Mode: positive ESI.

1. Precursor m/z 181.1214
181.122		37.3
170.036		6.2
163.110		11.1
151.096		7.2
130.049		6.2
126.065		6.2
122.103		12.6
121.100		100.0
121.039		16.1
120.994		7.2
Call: Losses from the precursor: H2O to 163.110, C2H4O2 to 121.100. Fragments: 163.110 C11H15O+, 121.100 C9H13+. C11H17O2+; most likely C11H16O2 as [M+H]+. No structure assigned. Retention time: 2.8 min.

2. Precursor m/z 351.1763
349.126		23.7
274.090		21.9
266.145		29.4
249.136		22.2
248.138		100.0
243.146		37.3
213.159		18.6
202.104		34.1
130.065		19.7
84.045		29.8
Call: Small ions: 130.065 C9H8N+, 84.045 C4H6NO+. Possible markers: 130.065 (indole methylene), 84.045 (glutamate or glutamine fragment). Retention time: 3.0 min.

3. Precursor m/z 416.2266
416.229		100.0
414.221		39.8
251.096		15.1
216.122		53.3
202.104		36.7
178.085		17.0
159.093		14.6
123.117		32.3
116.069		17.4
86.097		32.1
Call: Small ions: 123.117 C9H15+, 116.069 C5H10NO2+, 86.097 C5H12N+. Possible markers: 86.097 (leucine or isoleucine immonium). Retention time: 2.7 min.

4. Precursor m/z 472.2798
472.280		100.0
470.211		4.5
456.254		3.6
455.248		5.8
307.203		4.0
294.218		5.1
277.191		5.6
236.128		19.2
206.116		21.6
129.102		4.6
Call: No annotation. Retention time: 2.9 min.

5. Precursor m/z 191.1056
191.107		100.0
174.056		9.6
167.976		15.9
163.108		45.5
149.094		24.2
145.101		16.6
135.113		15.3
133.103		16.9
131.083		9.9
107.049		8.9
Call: Losses from the precursor: C2H2O to 149.094, CH2O2 to 145.101. Main product ions: 149.094 C10H13O+, 145.101 C11H13+, 107.049 C7H7O+. C12H15O2+; most likely C12H14O2 as [M+H]+. No structure assigned. Retention time: 2.8 min.

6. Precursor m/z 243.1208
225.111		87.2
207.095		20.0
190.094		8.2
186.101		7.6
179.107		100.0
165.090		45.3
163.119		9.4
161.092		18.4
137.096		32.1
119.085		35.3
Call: Losses from the precursor: H2O to 225.111. Ion formula probably C12H19O5+. This ion alone may not settle the call. Retention time: 2.9 min.

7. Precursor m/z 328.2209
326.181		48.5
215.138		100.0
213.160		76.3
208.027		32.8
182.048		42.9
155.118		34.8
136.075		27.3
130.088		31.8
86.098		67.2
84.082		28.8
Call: Small ions: 84.082 C5H10N+. Possible markers: 84.082 (lysine or pipecolate immonium). Retention time: 2.6 min.

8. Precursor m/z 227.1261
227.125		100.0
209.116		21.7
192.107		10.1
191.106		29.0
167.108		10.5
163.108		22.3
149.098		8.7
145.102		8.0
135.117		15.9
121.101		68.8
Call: Losses from the precursor: H2O to 209.116, 2 H2O to 191.106. Assigned ions: 191.106 C12H15O2+, 121.101 C9H13+. C12H19O4+; most likely C12H18O4 as [M+H]+. No structure assigned. Retention time: 2.8 min.

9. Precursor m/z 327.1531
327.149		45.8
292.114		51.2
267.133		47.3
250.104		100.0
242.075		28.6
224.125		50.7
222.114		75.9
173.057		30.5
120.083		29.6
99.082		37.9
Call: Losses from the precursor: H2O + NH3 to 292.114, C2H4O2 to 267.133. Ion formula C15H23N2O6+; adduct and structure open. A better scan would help confirm this. Retention time: 2.9 min.

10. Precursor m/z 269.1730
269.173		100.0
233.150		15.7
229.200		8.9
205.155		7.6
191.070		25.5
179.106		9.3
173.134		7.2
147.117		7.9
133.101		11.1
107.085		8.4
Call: Small ions: 133.101 C10H13+. Retention time: 2.6 min.

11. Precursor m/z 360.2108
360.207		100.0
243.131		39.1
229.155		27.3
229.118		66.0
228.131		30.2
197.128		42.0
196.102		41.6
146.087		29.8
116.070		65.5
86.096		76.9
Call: Small ions: 116.070 C5H10NO2+, 86.096 C5H12N+. Possible markers: 86.096 (leucine or isoleucine immonium). Tentative formulas, best first: C16H30N3O6+ 0.10. Retention time: 2.5 min.

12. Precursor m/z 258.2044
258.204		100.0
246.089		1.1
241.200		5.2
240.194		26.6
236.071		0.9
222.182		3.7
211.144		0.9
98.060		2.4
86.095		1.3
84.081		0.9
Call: Losses from the precursor: H2O to 240.194, 2 H2O to 222.182. Peaks explained: 240.194 C14H26NO2+, 222.182 C14H24NO+, 98.060 C5H8NO+, 86.095 C5H12N+. C14H28NO3+; most likely C14H27NO3 as [M+H]+. No structure assigned. Retention time: 2.7 min.
Ranked candidates for C14H27NO3 [M+H]+: 0.20 CC1NC(CCCCCCCC(=O)O)CCC1O | 0.80 other

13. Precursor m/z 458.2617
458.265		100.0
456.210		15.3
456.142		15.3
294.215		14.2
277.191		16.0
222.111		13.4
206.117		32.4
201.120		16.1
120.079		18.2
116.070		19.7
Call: Ion formula probably C25H36N3O5+. A better scan would help confirm this. Retention time: 2.7 min.

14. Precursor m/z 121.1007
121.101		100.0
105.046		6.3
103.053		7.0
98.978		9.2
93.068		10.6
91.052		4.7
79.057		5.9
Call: Peaks explained: 93.068 C7H9+, 91.052 C7H7+. Ion formula C9H13+; adduct and structure open. Retention time: 2.8 min.

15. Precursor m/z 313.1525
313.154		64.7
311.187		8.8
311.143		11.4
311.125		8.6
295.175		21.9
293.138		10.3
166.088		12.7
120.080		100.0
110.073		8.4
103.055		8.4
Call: Fragments: 120.080 C8H10N+, 103.055 C8H7+. C18H21N2O3+; most likely C18H20N2O3 as [M+H]+. No structure assigned. Retention time: 3.0 min.
Ranked candidates for C18H20N2O3 [M+H]+: 0.35 Phe-Phe, NC(Cc1ccccc1)C(=O)NC(Cc1ccccc1)C(=O)O | 0.65 other

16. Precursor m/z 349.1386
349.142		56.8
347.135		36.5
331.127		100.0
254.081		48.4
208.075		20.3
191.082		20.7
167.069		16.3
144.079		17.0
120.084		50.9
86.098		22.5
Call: Losses from the precursor: H2O to 331.127. Retention time: 2.5 min.

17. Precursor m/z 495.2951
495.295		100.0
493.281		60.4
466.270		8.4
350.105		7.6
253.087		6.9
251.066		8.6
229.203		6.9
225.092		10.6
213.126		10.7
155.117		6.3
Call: Ion formula probably C28H39N4O4+. A better scan would help confirm this. Retention time: 2.7 min.

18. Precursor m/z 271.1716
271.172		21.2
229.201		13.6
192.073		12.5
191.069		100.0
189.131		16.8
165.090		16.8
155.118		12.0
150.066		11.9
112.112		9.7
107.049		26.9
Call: Small ions: 112.112 C7H14N+. Retention time: 2.7 min.

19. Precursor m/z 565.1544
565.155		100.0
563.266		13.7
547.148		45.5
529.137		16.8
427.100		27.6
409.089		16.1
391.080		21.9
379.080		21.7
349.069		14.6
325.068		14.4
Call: Losses from the precursor: H2O to 547.148, 2 H2O to 529.137. Fragments: 427.100 C22H19O9+, 325.068 C18H13O6+. Ion formula C26H29O14+; adduct and structure open. Retention time: 2.8 min.

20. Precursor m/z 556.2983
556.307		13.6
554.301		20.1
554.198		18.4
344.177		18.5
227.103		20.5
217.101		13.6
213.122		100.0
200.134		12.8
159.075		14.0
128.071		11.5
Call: Small ions: 128.071 C6H10NO2+. Retention time: 3.0 min.

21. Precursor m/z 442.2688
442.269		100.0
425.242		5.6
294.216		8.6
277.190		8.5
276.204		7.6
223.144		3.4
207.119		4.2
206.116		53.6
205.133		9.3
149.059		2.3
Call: Losses from the precursor: NH3 to 425.242. Main product ions: 425.242 C25H33N2O4+, 294.216 C16H28N3O2+, 277.190 C16H25N2O2+, 276.204 C16H26N3O+, 206.116 C12H16NO2+, 205.133 C12H17N2O+. C25H36N3O4+; most likely C25H35N3O4 as [M+H]+. No structure assigned. Likely class: Phenols. Retention time: 2.8 min.
Ranked candidates for C25H35N3O4 [M+H]+: 0.11 NCCCCN(CCCNC(=O)CCc1ccc(O)cc1)C(=O)CCc1ccc(O)cc1 (in silico) | 0.05 O=C(CCc1ccc(O)cc1)NCCCCNCCCNC(=O)CCc1ccc(O)cc1 (in silico) | 0.84 other

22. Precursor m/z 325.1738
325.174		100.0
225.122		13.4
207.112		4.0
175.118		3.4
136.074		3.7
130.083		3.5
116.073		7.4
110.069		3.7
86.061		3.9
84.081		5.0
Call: Small ions: 86.061 C4H8NO+, 84.081 C5H10N+. Possible markers: 84.081 (lysine or pipecolate immonium). Retention time: 2.5 min.

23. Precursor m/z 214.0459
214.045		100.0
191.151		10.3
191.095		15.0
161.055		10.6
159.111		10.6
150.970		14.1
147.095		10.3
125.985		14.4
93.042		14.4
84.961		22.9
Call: Ion formula C10H9NNaO3+; adduct and structure open. This ion alone may not settle the call. Retention time: 2.7 min.

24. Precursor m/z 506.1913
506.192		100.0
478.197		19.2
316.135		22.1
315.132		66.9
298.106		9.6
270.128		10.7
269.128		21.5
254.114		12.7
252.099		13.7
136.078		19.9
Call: Losses from the precursor: CO to 478.197. C27H28N3O7+; most likely C27H27N3O7 as [M+H]+. No structure assigned. Likely class: Carboxylic acids and derivatives. A better scan would help confirm this. Retention time: 2.6 min.
Ranked candidates for C27H27N3O7 [M+H]+: 0.12 NC1Cc2ccc(O)c(c2)Oc2ccc(cc2)CC(C(=O)O)NC(=O)C(Cc2ccc(O)cc2)NC1=O (in silico) | 0.88 other

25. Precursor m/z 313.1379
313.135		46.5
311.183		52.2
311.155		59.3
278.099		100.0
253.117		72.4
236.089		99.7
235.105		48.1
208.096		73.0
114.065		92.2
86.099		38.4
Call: Losses from the precursor: H2O + NH3 to 278.099, C2H4O2 to 253.117. Ion formula probably C14H21N2O6+. A better scan would help confirm this. Retention time: 2.5 min.

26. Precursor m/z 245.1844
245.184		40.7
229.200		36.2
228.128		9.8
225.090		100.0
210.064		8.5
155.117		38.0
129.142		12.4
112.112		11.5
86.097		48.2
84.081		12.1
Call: Peaks explained: 155.117 C8H15N2O+, 86.097 C5H12N+. C12H25N2O3+; most likely C12H24N2O3 as [M+H]+. No structure assigned. Retention time: 2.6 min.

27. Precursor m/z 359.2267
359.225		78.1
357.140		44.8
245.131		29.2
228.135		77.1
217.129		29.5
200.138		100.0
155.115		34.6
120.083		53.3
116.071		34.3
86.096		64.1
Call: C16H31N4O5+; most likely C16H30N4O5 as [M+H]+. No structure assigned. A better scan would help confirm this. Retention time: 2.8 min.

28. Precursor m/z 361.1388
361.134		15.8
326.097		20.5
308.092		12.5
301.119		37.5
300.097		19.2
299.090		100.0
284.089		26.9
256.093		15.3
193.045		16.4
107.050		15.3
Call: Losses from the precursor: C2H4O2 to 301.119. Tentative formulas, best first: C18H21N2O6+ 0.68. Top candidate: [M+H]+ of C18H20N2O6. If C18H21N2O6+: peaks explained: 301.119 C16H17N2O4+, 299.090 C17H15O5+, 284.089 C16H14NO4+, 193.045 C5H9N2O6+. Retention time: 3.0 min.

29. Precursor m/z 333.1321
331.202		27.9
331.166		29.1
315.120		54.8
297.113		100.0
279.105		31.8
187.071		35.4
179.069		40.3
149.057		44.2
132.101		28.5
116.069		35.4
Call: Losses from the precursor: H2O to 315.120, 2 H2O to 297.113. Small ions: 116.069 C5H10NO2+. Retention time: 2.7 min.

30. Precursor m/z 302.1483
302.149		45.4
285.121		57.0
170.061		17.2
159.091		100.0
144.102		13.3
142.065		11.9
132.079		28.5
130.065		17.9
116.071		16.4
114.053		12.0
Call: Losses from the precursor: NH3 to 285.121. Fragments: 285.121 C16H17N2O3+, 159.091 C10H11N2+. [M+H]+ of C16H19N3O3; probably trp-pro, NC(Cc1c[nH]c2ccccc12)C(=O)N1CCCC1C(=O)O or a near isomer. Likely class: Carboxylic acids and derivatives. Retention time: 2.6 min.
Ranked candidates for C16H19N3O3 [M+H]+: 0.89 trp-pro, NC(Cc1c[nH]c2ccccc12)C(=O)N1CCCC1C(=O)O | 0.11 other

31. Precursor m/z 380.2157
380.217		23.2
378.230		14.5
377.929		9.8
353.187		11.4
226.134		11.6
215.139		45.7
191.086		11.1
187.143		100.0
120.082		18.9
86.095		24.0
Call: C19H30N3O5+; most likely C19H29N3O5 as [M+H]+. No structure assigned. A better scan would help confirm this. Retention time: 3.0 min.

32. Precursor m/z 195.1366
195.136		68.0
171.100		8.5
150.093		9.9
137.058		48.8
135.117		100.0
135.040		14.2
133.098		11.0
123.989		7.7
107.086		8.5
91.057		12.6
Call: Losses from the precursor: C2H4O2 to 135.117. C12H19O2+; most likely C12H18O2 as [M+H]+. No structure assigned. Retention time: 2.8 min.
Ranked candidates for C12H18O2 [M+H]+: 0.25 C=C(C)C1CC=C(C)C(OC(C)=O)C1 | 0.12 Pinocarvyl acetate, trans-, C=C1C(OC(C)=O)CC2CC1C2(C)C | 0.06 p-Mentha-1(7),5-dien-2-ol acetate, C=C1C=CC(C(C)C)CC1OC(C)=O | 0.57 other

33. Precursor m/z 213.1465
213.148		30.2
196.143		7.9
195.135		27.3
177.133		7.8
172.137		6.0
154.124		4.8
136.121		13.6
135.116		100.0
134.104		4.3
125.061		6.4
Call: Losses from the precursor: H2O to 195.135. Main product ions: 195.135 C12H19O2+, 135.116 C10H15+. Ion formula probably C12H21O3+. Retention time: 2.8 min.
Ranked candidates for C12H20O3 [M+H]+: 0.10 Dihydrojasmonic Acid, CCCCCC1C(=O)CCC1CC(=O)O | 0.06 [(5S)-5-hydroxy-1,4,4-trimethylcyclohept-2-en-1-yl] acetate, CC(=O)OC1(C)C=CC(C)(C)C(O)CC1 | 0.05 COC(=O)C12CCC(C)(C(O)C1)C2(C)C | 0.79 other

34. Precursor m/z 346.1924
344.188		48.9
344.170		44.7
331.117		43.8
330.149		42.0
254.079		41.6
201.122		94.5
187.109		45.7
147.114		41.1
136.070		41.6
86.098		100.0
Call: Ion formula probably C15H28N3O6+. A better scan would help confirm this. Retention time: 2.5 min.

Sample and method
Organism: Mus musculus
Instrument: maXis
Preparation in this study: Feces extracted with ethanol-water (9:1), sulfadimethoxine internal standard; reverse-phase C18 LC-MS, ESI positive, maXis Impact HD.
Health: no IgA
Time: 2 months
Treatment: normal chow diet
Antibiotics: none
Method: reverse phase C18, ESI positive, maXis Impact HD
Material: feces
Extract: ethanol-water (9:1)
Genotype: Iga knockout
Strain: C57Bl/6
Dataset: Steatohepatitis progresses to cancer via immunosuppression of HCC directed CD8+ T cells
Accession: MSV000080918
